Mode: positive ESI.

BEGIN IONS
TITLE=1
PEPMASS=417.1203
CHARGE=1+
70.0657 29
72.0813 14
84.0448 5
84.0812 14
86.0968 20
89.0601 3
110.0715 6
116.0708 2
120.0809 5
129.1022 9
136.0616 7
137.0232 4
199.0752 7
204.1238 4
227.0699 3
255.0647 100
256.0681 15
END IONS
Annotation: Low-mass fragments fit 120.0809 C8H10N+, 110.0715 C5H8N3+, 86.0968 C5H12N+, 84.0812 C5H10N+, 72.0813 C4H10N+, 70.0657 C4H8N+. Retention 2.3 min.

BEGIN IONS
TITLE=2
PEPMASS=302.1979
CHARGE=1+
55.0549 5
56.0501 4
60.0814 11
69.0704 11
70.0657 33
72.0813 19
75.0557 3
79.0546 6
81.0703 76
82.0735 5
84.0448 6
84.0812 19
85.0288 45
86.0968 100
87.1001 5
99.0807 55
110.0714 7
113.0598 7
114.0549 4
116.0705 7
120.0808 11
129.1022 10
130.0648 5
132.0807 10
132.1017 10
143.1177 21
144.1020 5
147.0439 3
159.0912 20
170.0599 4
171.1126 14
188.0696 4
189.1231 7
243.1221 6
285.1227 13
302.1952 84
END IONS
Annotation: C15H28NO5+; most likely C15H27NO5 as [M+H]+. No structure assigned. Estimated probability 0.75. Retention 2.3 min.
Structure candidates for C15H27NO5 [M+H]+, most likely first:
  12% CC1CCCC(CC(=O)OC(CC(=O)[O-])C[N+](C)(C)C)O1 (in silico)
  88% not listed
Annotated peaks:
  302.1952 C15H28NO5+ (precursor)
  243.1221 C12H19O5+ (C3H9N lost)
  144.1020 C7H14NO2+
  132.1017 C6H14NO2+
  132.0807 C9H10N+
  130.0648 C9H8N+
  120.0808 C8H10N+
  116.0705 C5H10NO2+
  114.0549 C5H8NO2+
  113.0598 C6H9O2+
  99.0807 C6H11O+
  86.0968 C5H12N+
  85.0288 C4H5O2+
  84.0812 C5H10N+
  84.0448 C4H6NO+
  81.0703 C6H9+
  79.0546 C6H7+
  72.0813 C4H10N+
  70.0657 C4H8N+
  69.0704 C5H9+
  60.0814 C3H10N+
  55.0549 C4H7+

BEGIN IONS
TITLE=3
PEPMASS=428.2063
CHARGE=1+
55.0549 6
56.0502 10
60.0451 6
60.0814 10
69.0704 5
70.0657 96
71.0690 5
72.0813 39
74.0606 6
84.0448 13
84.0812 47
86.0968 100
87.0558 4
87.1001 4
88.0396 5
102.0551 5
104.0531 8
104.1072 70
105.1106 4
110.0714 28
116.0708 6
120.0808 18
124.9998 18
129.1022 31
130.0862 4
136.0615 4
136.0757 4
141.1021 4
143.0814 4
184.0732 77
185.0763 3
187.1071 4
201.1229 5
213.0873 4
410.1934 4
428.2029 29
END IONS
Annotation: C17H35NO9P+; most likely C17H34NO9P as [M+H]+. No structure assigned. A better scan would help confirm this. Estimated probability 0.72. Retention 2.3 min.
Annotated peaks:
  428.2029 C17H35NO9P+ (precursor)
  410.1934 C17H33NO8P+ (H2O lost)
  184.0732 C5H15NO4P+
  136.0757 C8H10NO+
  124.9998 C2H6O4P+
  120.0808 C8H10N+
  116.0708 C5H10NO2+
  104.1072 C5H14NO+
  102.0551 C4H8NO2+
  88.0396 C3H6NO2+
  86.0968 C5H12N+
  84.0812 C5H10N+
  84.0448 C4H6NO+
  74.0606 C3H8NO+
  72.0813 C4H10N+
  70.0657 C4H8N+
  69.0704 C5H9+
  60.0814 C3H10N+
  60.0451 C2H6NO+
  56.0502 C3H6N+
  55.0549 C4H7+

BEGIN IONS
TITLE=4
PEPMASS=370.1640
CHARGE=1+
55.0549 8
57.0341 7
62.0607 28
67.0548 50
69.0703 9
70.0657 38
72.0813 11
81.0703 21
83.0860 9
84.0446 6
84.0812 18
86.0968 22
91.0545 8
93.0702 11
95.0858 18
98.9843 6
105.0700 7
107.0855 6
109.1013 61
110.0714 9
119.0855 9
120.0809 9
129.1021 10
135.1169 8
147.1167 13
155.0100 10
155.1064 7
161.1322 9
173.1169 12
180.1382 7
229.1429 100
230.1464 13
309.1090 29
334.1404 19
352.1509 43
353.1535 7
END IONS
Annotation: Tentatively the lipid LPE 9:1;O (C14H28NO8P, [M+H]+). Estimated probability 0.92. Retention 2.3 min.
Annotated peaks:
  352.1509 C14H27NO7P+ (H2O lost)
  334.1404 C14H25NO6P+ (2 H2O lost)
  309.1090 C12H22O7P+ (C2H7NO lost)
  229.1429 C12H21O4+
  180.1382 C11H18NO+
  173.1169 C9H17O3+
  161.1322 C12H17+
  155.1064 C9H15O2+
  155.0100 C3H8O5P+
  147.1167 C11H15+
  135.1169 C10H15+
  120.0809 C8H10N+
  119.0855 C9H11+
  109.1013 C8H13+
  107.0855 C8H11+
  105.0700 C8H9+
  98.9843 H4O4P+
  95.0858 C7H11+
  93.0702 C7H9+
  91.0545 C7H7+
  86.0968 C5H12N+
  84.0812 C5H10N+
  84.0446 C4H6NO+
  83.0860 C6H11+
  81.0703 C6H9+
  72.0813 C4H10N+
  70.0657 C4H8N+
  69.0703 C5H9+
  67.0548 C5H7+
  62.0607 C2H8NO+
  57.0341 C3H5O+
  55.0549 C4H7+

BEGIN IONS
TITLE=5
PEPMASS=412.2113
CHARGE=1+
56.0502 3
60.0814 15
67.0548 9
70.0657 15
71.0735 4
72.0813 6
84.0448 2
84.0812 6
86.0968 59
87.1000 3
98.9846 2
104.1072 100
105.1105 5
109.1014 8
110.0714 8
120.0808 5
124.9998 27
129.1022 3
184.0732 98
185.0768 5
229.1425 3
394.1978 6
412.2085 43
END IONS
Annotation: Tentatively the lipid LPC 9:1;O (C17H34NO8P, [M+H]+). Estimated probability 0.75. Retention 2.3 min.
Annotated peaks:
  412.2085 C17H35NO8P+ (precursor)
  394.1978 C17H33NO7P+ (H2O lost)
  184.0732 C5H15NO4P+
  124.9998 C2H6O4P+
  120.0808 C8H10N+
  109.1014 C8H13+
  104.1072 C5H14NO+
  86.0968 C5H12N+
  84.0812 C5H10N+
  72.0813 C4H10N+
  70.0657 C4H8N+
  67.0548 C5H7+
  60.0814 C3H10N+

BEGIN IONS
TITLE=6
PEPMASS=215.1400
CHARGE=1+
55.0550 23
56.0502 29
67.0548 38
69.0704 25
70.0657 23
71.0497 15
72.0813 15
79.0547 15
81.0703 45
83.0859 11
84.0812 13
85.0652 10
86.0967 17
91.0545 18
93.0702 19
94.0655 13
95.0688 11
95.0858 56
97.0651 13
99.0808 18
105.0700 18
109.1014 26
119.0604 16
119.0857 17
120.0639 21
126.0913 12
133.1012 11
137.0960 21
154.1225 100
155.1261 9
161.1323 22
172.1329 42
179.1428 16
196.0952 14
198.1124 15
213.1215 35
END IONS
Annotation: Tentatively Dethiobiotin, CC1NC(=O)NC1CCCCCC(=O)O (C10H18N2O3, [M+H]+). A better scan would help confirm this. Estimated probability 0.65. Retention 2.3 min.
Structure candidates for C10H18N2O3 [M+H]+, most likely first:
  65% Dethiobiotin, CC1NC(=O)NC1CCCCCC(=O)O
  35% not listed
Annotated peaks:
  198.1124 C10H16NO3+ (NH3 lost)
  172.1329 C9H18NO2+ (HNCO lost)
  154.1225 C9H16NO+ (CH3NO2 lost)
  137.0960 C9H13O+ (CH6N2O2 lost)
  126.0913 C7H12NO+ (C3H7NO2 lost)
  119.0857 C9H11+ (CH8N2O3 lost)
  119.0604 C7H7N2+ (C3H12O3 lost)
  109.1014 C8H13+
  105.0700 C8H9+
  99.0808 C6H11O+
  97.0651 C6H9O+
  95.0858 C7H11+
  94.0655 C6H8N+
  93.0702 C7H9+
  91.0545 C7H7+
  86.0967 C5H12N+
  85.0652 C5H9O+
  84.0812 C5H10N+
  83.0859 C6H11+
  81.0703 C6H9+
  79.0547 C6H7+
  72.0813 C4H10N+
  71.0497 C4H7O+
  70.0657 C4H8N+
  69.0704 C5H9+
  67.0548 C5H7+
  56.0502 C3H6N+
  55.0550 C4H7+

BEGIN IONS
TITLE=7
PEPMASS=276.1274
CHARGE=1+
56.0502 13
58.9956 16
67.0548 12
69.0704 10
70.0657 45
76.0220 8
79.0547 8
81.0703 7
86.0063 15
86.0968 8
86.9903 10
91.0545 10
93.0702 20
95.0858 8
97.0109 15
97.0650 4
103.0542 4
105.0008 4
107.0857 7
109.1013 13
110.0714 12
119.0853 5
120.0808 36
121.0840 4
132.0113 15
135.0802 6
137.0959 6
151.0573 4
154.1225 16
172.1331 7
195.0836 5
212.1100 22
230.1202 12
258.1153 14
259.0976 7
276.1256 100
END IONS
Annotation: Tentatively 2-(7-carboxyheptyl)-1,3-thiazolidine-4-carboxylic acid, O=C(O)CCCCCCCC1NC(C(=O)O)CS1 (C12H21NO4S, [M+H]+). Estimated probability 0.69. Retention 2.3 min.
Structure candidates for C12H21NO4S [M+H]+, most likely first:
  69% 2-(7-carboxyheptyl)-1,3-thiazolidine-4-carboxylic acid, O=C(O)CCCCCCCC1NC(C(=O)O)CS1
  31% not listed
Annotated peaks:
  276.1256 C12H22NO4S+ (precursor)
  258.1153 C12H20NO3S+ (H2O lost)
  230.1202 C11H20NO2S+ (CH2O2 lost)
  212.1100 C11H18NOS+ (CH2O2 + H2O lost)
  195.0836 C11H15OS+ (CH7NO3 lost)
  172.1331 C9H18NO2+
  154.1225 C9H16NO+
  151.0573 C9H11S+
  137.0959 C9H13O+
  135.0802 C9H11O+
  132.0113 C4H6NO2S+
  120.0808 C8H10N+
  119.0853 C9H11+
  109.1013 C8H13+
  107.0857 C8H11+
  105.0008 C3H5O2S+
  103.0542 C8H7+
  97.0650 C6H9O+
  97.0109 C5H5S+
  95.0858 C7H11+
  93.0702 C7H9+
  91.0545 C7H7+
  86.9903 C3H3OS+
  86.0968 C5H12N+
  86.0063 C3H4NS+
  81.0703 C6H9+
  79.0547 C6H7+
  76.0220 C2H6NS+
  70.0657 C4H8N+
  69.0704 C5H9+
  67.0548 C5H7+
  58.9956 C2H3S+
  56.0502 C3H6N+

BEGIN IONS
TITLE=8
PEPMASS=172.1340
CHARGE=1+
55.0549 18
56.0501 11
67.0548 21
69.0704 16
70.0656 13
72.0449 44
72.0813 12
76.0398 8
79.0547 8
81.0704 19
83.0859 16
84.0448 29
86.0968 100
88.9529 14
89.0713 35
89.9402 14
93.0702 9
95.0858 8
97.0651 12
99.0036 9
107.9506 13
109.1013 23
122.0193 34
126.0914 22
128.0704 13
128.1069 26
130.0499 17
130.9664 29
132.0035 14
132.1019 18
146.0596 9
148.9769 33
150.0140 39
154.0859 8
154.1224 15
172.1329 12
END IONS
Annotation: Tentative composition C9H18NO2+. Estimated probability 0.76. Retention 2.3 min.
Annotated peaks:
  172.1329 C9H18NO2+ (precursor)
  154.1224 C9H16NO+ (H2O lost)
  132.1019 C6H14NO2+ (C3H4 lost)
  128.1069 C7H14NO+ (C2H4O lost)
  128.0704 C6H10NO2+ (C3H8 lost)
  126.0914 C7H12NO+ (C2H6O lost)
  109.1013 C8H13+ (CH5NO2 lost)
  97.0651 C6H9O+ (C3H9NO lost)
  95.0858 C7H11+ (C2H7NO2 lost)
  93.0702 C7H9+ (C2H9NO2 lost)
  86.0968 C5H12N+ (C4H6O2 lost)
  84.0448 C4H6NO+ (C5H12O lost)
  83.0859 C6H11+ (C3H7NO2 lost)
  81.0704 C6H9+ (C3H9NO2 lost)
  79.0547 C6H7+ (C3H11NO2 lost)
  76.0398 C2H6NO2+ (C7H12 lost)
  72.0813 C4H10N+
  72.0449 C3H6NO+
  70.0656 C4H8N+
  69.0704 C5H9+
  67.0548 C5H7+
  56.0501 C3H6N+
  55.0549 C4H7+

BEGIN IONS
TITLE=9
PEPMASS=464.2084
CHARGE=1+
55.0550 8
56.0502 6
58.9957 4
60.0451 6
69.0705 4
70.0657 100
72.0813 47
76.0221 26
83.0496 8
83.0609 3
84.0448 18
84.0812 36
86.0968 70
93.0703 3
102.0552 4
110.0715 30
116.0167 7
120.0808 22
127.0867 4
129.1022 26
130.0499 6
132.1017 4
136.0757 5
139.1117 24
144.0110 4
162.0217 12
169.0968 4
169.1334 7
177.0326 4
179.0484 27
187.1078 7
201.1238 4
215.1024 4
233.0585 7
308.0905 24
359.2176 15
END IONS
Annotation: Low-mass fragments fit 130.0499 C5H8NO3+, 120.0808 C8H10N+, 110.0715 C5H8N3+, 86.0968 C5H12N+, 84.0812 C5H10N+, 84.0448 C4H6NO+, 83.0496 C5H7O+, 72.0813 C4H10N+, 70.0657 C4H8N+, 60.0451 C2H6NO+, 56.0502 C3H6N+, 55.0550 C4H7+. Retention 2.3 min.

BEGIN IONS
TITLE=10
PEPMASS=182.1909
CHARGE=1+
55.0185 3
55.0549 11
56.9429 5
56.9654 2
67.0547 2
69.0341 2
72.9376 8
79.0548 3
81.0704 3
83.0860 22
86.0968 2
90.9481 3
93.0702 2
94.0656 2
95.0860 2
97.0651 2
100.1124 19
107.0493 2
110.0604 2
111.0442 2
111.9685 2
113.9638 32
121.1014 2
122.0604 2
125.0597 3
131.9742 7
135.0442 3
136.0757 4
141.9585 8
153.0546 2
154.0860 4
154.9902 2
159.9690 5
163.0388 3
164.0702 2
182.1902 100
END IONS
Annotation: Composition C12H24N+; not identified further. Retention 2.4 min.

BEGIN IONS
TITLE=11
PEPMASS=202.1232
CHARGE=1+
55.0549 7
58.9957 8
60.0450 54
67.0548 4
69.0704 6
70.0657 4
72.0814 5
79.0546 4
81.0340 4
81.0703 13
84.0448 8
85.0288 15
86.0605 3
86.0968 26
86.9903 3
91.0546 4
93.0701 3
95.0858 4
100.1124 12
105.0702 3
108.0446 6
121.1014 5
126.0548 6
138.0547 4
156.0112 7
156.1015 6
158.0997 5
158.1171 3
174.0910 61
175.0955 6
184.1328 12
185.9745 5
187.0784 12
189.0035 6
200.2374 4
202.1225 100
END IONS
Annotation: C13H16NO+; most likely C13H15NO as [M+H]+. No structure assigned. Estimated probability 0.73. Retention 2.4 min.
Annotated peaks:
  202.1225 C13H16NO+ (precursor)
  174.0910 C11H12NO+ (C2H4 lost)
  121.1014 C9H13+ (C4H3NO lost)
  108.0446 C6H6NO+ (C7H10 lost)
  105.0702 C8H9+ (C5H7NO lost)
  95.0858 C7H11+
  93.0701 C7H9+
  91.0546 C7H7+
  86.0968 C5H12N+
  86.0605 C4H8NO+
  84.0448 C4H6NO+
  81.0703 C6H9+
  81.0340 C5H5O+
  79.0546 C6H7+
  72.0814 C4H10N+
  70.0657 C4H8N+
  69.0704 C5H9+
  67.0548 C5H7+
  60.0450 C2H6NO+
  55.0549 C4H7+

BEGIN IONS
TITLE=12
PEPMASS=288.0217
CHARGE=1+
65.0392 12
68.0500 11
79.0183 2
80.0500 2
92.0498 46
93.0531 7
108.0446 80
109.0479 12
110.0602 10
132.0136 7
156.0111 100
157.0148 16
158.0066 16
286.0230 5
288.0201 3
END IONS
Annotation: C10H11ClN3O3S+; most likely C10H10ClN3O3S as [M+H]+. No structure assigned. A better scan would help confirm this. Estimated probability 0.73. Retention 2.4 min.
Structure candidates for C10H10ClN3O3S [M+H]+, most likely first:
  47% Cc1onc(NS(=O)(=O)c2ccc(N)cc2)c1Cl
  53% not listed
Annotated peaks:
  288.0201 C10H11ClN3O3S+ (precursor)
  156.0111 C6H6NO2S+
  110.0602 C6H8NO+
  108.0446 C6H6NO+
  92.0498 C6H6N+
  68.0500 C4H6N+
  65.0392 C5H5+

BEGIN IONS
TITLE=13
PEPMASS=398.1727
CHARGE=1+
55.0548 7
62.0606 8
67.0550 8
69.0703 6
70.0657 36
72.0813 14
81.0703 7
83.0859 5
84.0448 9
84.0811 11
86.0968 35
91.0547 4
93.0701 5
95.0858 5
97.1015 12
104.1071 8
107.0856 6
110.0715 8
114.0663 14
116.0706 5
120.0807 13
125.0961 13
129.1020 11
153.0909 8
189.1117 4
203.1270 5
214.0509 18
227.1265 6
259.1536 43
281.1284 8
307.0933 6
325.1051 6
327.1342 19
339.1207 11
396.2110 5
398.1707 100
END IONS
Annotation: Low-mass fragments fit 120.0807 C8H10N+, 116.0706 C5H10NO2+, 114.0663 C4H8N3O+, 110.0715 C5H8N3+, 107.0856 C8H11+, 104.1071 C5H14NO+, 97.1015 C7H13+, 95.0858 C7H11+, 93.0701 C7H9+, 91.0547 C7H7+, 86.0968 C5H12N+, 84.0811 C5H10N+, 84.0448 C4H6NO+, 83.0859 C6H11+, 81.0703 C6H9+, 72.0813 C4H10N+, 70.0657 C4H8N+, 69.0703 C5H9+, 67.0550 C5H7+, 62.0606 C2H8NO+, 55.0548 C4H7+. Retention 2.4 min.

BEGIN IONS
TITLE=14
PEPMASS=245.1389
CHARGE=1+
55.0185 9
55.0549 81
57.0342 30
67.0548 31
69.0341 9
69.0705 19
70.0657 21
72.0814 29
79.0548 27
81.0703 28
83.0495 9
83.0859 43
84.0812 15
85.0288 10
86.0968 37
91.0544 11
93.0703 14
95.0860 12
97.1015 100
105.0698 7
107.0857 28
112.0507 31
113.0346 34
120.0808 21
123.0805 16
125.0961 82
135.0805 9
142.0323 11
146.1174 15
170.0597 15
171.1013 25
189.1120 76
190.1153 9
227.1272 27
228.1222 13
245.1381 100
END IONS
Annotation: Neutral losses: C6H10O5 to 83.0859. Low-mass fragments fit 120.0808 C8H10N+, 112.0507 C4H6N3O+, 107.0857 C8H11+, 97.1015 C7H13+, 95.0860 C7H11+, 93.0703 C7H9+, 86.0968 C5H12N+, 85.0288 C4H5O2+, 84.0812 C5H10N+, 83.0859 C6H11+, 83.0495 C5H7O+, 81.0703 C6H9+, 79.0548 C6H7+, 72.0814 C4H10N+, 70.0657 C4H8N+, 69.0705 C5H9+, 69.0341 C4H5O+, 67.0548 C5H7+, 57.0342 C3H5O+, 55.0549 C4H7+, 55.0185 C3H3O+. Formula candidates: C13H17N4O+ (79% of fragment height). Retention 2.4 min.

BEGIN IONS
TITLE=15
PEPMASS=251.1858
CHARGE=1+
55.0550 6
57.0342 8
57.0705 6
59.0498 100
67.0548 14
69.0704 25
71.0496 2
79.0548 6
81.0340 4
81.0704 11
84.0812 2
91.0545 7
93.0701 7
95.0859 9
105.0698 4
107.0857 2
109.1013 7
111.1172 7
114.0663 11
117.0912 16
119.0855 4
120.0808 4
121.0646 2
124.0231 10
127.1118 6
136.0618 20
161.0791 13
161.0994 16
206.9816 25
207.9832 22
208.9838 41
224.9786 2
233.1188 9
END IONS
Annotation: C12H27O5+; most likely C12H26O5 as [M+H]+. No structure assigned. Class: Organooxygen compounds. Estimated probability 0.90. Retention 2.4 min.
Structure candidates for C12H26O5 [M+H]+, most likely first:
  29% Tetrapropylene glycol, CC(O)COC(C)COC(C)COC(C)CO
  3% CC(O)COCC(C)OC(C)COCC(C)O
  68% not listed
Annotated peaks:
  127.1118 C8H15O+
  117.0912 C6H13O2+
  111.1172 C8H15+
  109.1013 C8H13+
  105.0698 C8H9+
  95.0859 C7H11+
  93.0701 C7H9+
  91.0545 C7H7+
  81.0704 C6H9+
  81.0340 C5H5O+
  79.0548 C6H7+
  69.0704 C5H9+
  67.0548 C5H7+
  59.0498 C3H7O+
  57.0705 C4H9+
  57.0342 C3H5O+
  55.0550 C4H7+

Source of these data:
Source: Mus musculus
MS platform: Q Exactive Plus
This injection: health: acute Chagas disease; material: oesophagus; method: C8 column, positive mode, Q Exactive Plus; strain: C3H/HeJ; time: 17 days after infection; treatment: infected, carnitine
Study: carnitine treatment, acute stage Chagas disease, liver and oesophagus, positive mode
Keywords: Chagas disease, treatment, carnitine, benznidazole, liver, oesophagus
